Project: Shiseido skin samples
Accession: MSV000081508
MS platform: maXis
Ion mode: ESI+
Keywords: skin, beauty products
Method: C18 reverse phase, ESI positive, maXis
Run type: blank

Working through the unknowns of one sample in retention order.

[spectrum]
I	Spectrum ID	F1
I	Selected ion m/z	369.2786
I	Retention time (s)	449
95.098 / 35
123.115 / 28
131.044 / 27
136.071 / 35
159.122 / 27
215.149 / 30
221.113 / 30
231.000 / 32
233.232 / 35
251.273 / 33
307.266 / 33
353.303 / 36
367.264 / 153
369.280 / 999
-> Candidate ion formulas, none certain: C25H37O2+ (score 0.11, explains 30%).

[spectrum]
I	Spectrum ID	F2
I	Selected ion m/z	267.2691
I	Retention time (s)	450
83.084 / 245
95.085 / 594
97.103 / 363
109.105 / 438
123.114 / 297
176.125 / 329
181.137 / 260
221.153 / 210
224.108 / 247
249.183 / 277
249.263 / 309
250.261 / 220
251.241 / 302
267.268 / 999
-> Ion formula C18H35O+; adduct and structure open. Much of the strong signal is not assigned to this ion.

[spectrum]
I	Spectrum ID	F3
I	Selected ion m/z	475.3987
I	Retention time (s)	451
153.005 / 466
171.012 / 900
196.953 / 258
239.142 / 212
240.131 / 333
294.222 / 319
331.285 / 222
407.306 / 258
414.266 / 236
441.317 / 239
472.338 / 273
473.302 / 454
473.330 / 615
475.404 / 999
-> Not annotated.

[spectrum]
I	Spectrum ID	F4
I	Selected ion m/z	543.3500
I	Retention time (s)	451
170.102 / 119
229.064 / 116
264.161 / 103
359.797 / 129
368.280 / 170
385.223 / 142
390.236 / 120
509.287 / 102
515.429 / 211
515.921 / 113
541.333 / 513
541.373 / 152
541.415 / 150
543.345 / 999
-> No annotation.

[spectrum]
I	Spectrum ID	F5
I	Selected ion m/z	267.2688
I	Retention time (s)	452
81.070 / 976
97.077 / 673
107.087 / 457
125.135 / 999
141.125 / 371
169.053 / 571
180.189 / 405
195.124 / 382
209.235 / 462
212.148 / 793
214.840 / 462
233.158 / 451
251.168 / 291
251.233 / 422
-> No confident match or formula.

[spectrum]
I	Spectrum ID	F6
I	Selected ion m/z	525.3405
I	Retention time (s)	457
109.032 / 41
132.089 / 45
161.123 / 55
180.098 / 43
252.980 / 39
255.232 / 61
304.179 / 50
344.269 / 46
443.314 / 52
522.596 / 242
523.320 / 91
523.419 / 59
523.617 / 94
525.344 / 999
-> No confident match or formula.

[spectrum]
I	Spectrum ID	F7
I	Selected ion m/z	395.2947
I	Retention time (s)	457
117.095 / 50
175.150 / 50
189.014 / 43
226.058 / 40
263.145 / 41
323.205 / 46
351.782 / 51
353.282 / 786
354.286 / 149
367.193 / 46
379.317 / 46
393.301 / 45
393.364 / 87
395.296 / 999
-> Losses from the precursor: C2H2O to 353.282.

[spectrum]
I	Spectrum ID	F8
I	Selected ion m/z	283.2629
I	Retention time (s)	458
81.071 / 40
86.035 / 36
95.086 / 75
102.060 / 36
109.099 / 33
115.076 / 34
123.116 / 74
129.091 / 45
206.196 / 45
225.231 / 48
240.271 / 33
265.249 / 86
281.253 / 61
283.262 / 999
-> Ion C18H35O2+, likely [M+H]+ of C18H34O2; structure open.

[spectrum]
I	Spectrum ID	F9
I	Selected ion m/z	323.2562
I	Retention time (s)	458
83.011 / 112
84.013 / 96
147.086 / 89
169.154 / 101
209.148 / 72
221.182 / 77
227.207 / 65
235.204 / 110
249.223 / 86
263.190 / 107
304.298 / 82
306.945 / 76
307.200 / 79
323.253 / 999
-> Best ion formula, uncertain: C18H36NaO3+. Another ion of the same compound would help confirm this.

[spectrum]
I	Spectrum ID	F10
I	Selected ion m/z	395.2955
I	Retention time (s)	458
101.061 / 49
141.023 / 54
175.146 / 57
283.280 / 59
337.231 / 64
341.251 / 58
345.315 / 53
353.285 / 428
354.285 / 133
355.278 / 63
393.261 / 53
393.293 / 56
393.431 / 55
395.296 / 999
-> Losses from the precursor: C2H2O to 353.285.

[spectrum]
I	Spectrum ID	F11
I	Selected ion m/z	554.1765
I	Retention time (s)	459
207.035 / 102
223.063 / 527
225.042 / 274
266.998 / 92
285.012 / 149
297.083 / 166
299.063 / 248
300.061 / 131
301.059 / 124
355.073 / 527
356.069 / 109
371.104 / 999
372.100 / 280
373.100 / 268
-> Likely siloxane background ion.

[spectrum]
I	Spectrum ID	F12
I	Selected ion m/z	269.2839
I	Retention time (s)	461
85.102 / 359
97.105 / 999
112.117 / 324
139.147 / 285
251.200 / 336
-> Best ion formula, uncertain: C18H37O+.

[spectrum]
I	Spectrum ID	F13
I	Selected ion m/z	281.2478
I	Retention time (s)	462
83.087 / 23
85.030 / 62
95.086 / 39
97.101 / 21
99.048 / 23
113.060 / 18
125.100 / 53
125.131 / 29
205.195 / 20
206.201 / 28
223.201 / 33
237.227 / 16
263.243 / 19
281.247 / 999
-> Best ion formula, uncertain: C18H33O2+.

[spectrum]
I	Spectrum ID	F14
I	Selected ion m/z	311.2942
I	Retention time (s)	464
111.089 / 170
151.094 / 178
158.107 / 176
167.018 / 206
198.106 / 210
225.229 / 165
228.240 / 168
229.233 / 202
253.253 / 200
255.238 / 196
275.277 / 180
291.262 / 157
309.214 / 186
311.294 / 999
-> Best ion formula, uncertain: C20H39O2+. Much of the strong signal is not assigned to this ion.

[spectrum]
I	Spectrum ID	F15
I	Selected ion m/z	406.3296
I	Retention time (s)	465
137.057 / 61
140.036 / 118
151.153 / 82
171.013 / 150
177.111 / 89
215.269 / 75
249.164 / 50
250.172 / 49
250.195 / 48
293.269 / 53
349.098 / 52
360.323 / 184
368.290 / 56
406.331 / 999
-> Best ion formula, uncertain: C23H45NNaO3+. Another ion of the same compound would help confirm this.

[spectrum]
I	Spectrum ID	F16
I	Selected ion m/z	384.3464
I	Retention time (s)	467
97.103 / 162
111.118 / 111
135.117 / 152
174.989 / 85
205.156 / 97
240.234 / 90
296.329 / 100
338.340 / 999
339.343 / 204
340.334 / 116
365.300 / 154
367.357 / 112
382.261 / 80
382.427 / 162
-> Best ion formula, uncertain: C23H46NO3+.
Assigned peaks: 97.103: C7H13+; 111.118: C8H15+; 135.117: C10H15+; 240.234: C15H30NO+; 296.329: C20H42N+; 338.340: C22H44NO+

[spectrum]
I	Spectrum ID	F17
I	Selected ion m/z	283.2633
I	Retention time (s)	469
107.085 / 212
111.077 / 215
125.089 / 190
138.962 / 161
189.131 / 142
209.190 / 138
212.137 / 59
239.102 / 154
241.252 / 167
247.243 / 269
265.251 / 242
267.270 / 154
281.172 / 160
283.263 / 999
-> Ion C18H35O2+, likely [M+H]+ of C18H34O2; structure open.

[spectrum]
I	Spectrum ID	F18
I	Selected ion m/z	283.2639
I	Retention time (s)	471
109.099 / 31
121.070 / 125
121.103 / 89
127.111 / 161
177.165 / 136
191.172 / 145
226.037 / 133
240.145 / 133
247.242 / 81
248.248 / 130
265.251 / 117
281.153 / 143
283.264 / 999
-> Ion C18H35O2+, likely [M+H]+ of C18H34O2; structure open.

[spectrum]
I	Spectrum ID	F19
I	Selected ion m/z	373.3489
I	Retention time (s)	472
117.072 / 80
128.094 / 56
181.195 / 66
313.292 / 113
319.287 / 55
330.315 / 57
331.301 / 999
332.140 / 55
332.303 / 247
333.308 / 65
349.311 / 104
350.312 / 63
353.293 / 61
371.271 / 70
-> Candidate ion formulas, none certain: C26H45O+ (score 0.18, explains 31%). Losses from the precursor: C3H6 to 331.301.

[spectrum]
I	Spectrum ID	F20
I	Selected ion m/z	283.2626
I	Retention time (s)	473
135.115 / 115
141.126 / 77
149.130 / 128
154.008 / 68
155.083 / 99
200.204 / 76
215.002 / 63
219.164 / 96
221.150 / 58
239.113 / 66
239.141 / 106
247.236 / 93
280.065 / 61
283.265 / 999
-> Best ion formula, uncertain: C18H35O2+. A better scan would help confirm this.

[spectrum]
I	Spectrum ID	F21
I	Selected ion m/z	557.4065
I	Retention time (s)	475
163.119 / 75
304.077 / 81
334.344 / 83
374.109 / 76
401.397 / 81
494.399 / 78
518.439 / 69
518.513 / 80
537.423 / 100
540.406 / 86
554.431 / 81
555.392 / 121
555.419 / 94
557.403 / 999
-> Best ion formula, uncertain: C29H58NaO8+. Another ion of the same compound would help confirm this.

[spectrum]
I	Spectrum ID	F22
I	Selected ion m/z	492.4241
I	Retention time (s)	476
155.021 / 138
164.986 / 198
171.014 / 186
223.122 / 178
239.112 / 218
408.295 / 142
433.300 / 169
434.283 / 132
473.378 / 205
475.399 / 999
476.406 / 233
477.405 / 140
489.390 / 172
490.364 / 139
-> Candidate ion formulas, none certain: C27H58NO6+ (score 0.31, explains 53%). Losses from the precursor: NH3 to 475.399.

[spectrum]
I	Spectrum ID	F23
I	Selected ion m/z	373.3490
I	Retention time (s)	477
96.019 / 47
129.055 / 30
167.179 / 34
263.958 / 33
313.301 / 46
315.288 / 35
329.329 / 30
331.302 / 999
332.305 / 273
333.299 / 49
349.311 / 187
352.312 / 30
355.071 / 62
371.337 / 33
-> Candidate ion formulas, none certain: C26H45O+ (score 0.53, explains 46%). Losses from the precursor: C3H6 to 331.302.

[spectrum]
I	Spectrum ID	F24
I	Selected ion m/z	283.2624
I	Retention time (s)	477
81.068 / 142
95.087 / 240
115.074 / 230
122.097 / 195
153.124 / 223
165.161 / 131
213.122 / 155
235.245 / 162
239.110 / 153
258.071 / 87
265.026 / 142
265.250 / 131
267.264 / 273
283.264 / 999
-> Ion formula C18H35O2+; adduct and structure open. A better scan would help confirm this.

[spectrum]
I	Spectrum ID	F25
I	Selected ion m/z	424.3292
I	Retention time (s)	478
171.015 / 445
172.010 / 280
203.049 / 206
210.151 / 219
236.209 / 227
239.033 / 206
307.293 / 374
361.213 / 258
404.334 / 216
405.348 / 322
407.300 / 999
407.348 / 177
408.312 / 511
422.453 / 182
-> Losses from the precursor: NH3 to 407.300.

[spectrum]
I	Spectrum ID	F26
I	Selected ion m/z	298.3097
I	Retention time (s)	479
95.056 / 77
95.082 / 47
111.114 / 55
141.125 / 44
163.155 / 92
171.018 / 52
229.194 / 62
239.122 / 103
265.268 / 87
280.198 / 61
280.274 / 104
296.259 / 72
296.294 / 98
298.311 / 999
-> Best ion formula, uncertain: C19H40NO+.

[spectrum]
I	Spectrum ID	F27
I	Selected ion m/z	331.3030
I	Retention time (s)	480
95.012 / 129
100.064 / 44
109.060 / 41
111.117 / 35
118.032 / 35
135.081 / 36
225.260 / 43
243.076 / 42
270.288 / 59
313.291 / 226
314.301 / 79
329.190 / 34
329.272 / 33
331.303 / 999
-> Losses from the precursor: H2O to 313.291. Low-mass fragments fit 111.117 C8H15+.

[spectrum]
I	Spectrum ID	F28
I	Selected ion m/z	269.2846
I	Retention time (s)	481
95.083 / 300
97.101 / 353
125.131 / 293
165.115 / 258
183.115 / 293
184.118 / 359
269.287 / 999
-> Best ion formula, uncertain: C18H37O+.

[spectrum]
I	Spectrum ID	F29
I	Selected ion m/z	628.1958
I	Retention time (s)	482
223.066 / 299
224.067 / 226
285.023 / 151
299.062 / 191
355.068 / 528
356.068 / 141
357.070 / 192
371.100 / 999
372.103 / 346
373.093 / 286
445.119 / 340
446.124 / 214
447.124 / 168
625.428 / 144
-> Best ion formula, uncertain: C27H34NO16+. A better scan would help confirm this.
Assigned peaks: 285.023: C11H9O9+; 299.062: C9H15O11+; 356.068: C7H18NO15+; 371.100: C16H19O10+; 373.093: C19H17O8+; 445.119: C15H25O15+; 446.124: C25H20NO7+
